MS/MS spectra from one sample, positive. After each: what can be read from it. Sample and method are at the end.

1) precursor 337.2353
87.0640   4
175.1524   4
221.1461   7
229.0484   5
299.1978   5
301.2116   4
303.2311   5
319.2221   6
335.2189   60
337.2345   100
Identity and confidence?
Ion formula probably C20H33O4+. This scan alone may not settle the call. Observed at 225 s.

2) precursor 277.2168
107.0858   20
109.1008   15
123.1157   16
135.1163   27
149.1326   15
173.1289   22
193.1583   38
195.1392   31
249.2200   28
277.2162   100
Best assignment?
Ion formula probably C18H29O2+. Confidence 0.84. Observed at 335 s.
Peak formulas, by exact mass: 277.2162 C18H29O2+ (precursor); 249.2200 C17H29O+; 195.1392 C12H19O2+; 193.1583 C13H21O+; 149.1326 C11H17+; 135.1163 C10H15+; 123.1157 C9H15+; 109.1008 C8H13+; 107.0858 C8H11+

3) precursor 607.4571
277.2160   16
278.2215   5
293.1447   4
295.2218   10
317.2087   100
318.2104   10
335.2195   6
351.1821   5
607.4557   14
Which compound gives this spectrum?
Ion formula probably C36H63O7+. Confidence 0.60. Observed at 341 s.
Peak formulas, by exact mass: 607.4557 C36H63O7+ (precursor); 351.1821 C19H27O6+; 335.2195 C20H31O4+; 317.2087 C20H29O3+; 277.2160 C18H29O2+

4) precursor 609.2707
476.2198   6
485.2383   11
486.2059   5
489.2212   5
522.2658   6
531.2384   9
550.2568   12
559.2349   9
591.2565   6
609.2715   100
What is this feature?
Ion formula probably C35H37N4O6+. Likely class: Tetrapyrroles and derivatives. Confidence 0.58. Observed at 478 s.
Peak formulas, by exact mass: 609.2715 C35H37N4O6+ (precursor); 591.2565 C35H35N4O5+; 559.2349 C34H31N4O4+; 531.2384 C33H31N4O3+

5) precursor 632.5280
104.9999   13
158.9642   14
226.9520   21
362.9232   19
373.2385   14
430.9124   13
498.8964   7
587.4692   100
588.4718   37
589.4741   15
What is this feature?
Ion formula probably C39H70NO5+. Another ion of the same compound would help confirm this. Confidence 0.57. Observed at 687 s.
Peak formulas, by exact mass: 587.4692 C37H63O5+

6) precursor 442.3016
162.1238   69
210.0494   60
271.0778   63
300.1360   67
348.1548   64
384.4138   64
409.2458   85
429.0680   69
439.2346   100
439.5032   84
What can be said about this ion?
Ion formula probably C26H42NaO4+. The selected precursor is its M+1 isotope peak. Observed at 700 s.

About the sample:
Source: Cyanobacteria
Acquired on: maXis
Preparation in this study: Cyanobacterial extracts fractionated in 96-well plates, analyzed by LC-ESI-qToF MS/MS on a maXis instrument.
Run details: method: LC-ESI-qToF MS/MS, maXis
Dataset: Cyanobacteria
Accession: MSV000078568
